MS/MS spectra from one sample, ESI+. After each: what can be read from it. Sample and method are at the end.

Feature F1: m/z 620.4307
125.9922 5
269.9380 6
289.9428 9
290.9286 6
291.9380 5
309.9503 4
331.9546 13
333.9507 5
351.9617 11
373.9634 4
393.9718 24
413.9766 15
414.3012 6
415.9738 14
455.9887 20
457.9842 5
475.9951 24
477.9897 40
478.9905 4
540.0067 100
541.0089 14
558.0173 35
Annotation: Tentative composition C39H58NO5+. Another ion of the same compound would help confirm this. Some main peaks are unassigned, so the spectrum may be mixed. RT 6.7 min.

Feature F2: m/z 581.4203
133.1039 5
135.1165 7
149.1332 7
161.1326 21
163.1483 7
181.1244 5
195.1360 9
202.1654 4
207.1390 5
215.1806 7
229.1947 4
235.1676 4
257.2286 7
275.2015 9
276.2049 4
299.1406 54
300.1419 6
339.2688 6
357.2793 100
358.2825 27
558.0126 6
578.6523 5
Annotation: Low-mass fragments fit 163.1483 C12H19+, 161.1326 C12H17+, 135.1165 C10H15+. RT 7.5 min.

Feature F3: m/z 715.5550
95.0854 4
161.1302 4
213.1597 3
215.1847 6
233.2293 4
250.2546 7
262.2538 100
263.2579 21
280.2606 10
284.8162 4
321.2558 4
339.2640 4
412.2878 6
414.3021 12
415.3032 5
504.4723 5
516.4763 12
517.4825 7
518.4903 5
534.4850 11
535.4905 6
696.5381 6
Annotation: A weak lead: HexCer 34:2;O3, C40H75NO9, [M+H]+. The selected precursor is its M+1 isotope peak. Estimated probability 0.83. RT 8.1 min.

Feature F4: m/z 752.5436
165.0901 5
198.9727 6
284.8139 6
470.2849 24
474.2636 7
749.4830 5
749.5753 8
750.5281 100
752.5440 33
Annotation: The ion is C44H75NNaO7+. Another ion of the same compound would help confirm this. RT 8.2 min.

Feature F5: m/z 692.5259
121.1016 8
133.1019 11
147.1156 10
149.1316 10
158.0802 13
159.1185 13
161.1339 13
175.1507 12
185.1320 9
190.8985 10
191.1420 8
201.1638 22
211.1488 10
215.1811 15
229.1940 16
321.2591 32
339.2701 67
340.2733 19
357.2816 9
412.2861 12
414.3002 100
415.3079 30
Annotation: Tentative composition C44H70NO5+. Another ion of the same compound would help confirm this. RT 8.6 min.
